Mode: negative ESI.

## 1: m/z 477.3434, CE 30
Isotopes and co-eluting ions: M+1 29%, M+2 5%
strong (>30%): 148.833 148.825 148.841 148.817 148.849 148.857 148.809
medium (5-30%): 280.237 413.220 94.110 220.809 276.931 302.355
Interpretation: Best ion formula, uncertain: C25H49O8-. A better scan would help confirm this. Some main peaks are unassigned, so the spectrum may be mixed. RT = 7.0 min

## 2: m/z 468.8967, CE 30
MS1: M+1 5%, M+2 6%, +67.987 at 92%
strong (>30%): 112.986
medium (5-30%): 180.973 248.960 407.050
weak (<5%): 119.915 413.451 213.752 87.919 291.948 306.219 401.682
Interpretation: Probably not a sample metabolite as such: salt cluster ion, C7H3O10F6Na3K-. RT = 7.1 min

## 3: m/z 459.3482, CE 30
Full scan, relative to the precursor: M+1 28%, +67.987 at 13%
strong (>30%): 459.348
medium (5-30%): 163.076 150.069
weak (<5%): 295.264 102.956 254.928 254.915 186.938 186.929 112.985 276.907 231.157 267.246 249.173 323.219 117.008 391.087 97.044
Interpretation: C29H47O4-; most likely C29H48O4 as [M-H]-. No structure assigned. A better scan would help confirm this. RT = 7.0 min.
Structure candidates for C29H48O4 [M-H]-, most likely first: 13'-carboxy-alpha-tocopherol, Cc1c(C)c2c(c(C)c1O)CCC(C)(CCCC(C)CCCC(C)CCCC(C)C(=O)O)O2, p=22%; CCCCCCCCCC1(C)CCc2c(C)c(OCCCCCCC(=O)O)c(C)c(C)c2O1, p=3%; other, p=75%
Fragment ions: 150.069: C9H10O2-•; 163.076: C10H11O2-; 295.264: C19H35O2-; 459.348: precursor

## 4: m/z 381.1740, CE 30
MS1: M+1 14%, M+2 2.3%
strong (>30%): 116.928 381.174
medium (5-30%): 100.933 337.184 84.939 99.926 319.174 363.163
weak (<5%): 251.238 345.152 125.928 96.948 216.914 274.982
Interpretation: Probably not a sample metabolite as such: chromium adduct ion, CrC18H33O5-. RT = 7.1 min

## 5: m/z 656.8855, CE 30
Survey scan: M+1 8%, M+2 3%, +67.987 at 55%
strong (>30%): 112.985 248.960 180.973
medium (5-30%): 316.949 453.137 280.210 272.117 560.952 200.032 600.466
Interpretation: Reads as inorganic or metal-containing ion. RT = 7.1 min

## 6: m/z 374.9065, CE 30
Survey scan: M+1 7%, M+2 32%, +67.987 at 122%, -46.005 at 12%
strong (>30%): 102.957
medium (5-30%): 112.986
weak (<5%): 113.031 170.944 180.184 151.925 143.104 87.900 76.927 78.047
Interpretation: Probably not a sample metabolite as such: salt cluster ion, C5H5O10ClNa5-. RT = 7.1 min

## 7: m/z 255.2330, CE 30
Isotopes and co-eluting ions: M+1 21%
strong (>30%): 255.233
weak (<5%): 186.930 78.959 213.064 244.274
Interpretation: Best ion formula, uncertain: C16H31O2-. May be an in-source fragment. RT = 7.0 min

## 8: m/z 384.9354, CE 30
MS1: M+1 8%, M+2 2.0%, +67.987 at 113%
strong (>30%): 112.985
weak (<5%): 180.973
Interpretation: Probably not a sample metabolite as such: salt cluster ion, C6O6F9Na2-. RT = 7.0 min

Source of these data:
Organism: Helicoverpa armigera
MS platform: Thermo Fusion Tribrid Orbitrap
Medium: artificial diet
Material: whole larvae
Method: negative mode
Treatment: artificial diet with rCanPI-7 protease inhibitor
Time: mid response (12-24 h)
This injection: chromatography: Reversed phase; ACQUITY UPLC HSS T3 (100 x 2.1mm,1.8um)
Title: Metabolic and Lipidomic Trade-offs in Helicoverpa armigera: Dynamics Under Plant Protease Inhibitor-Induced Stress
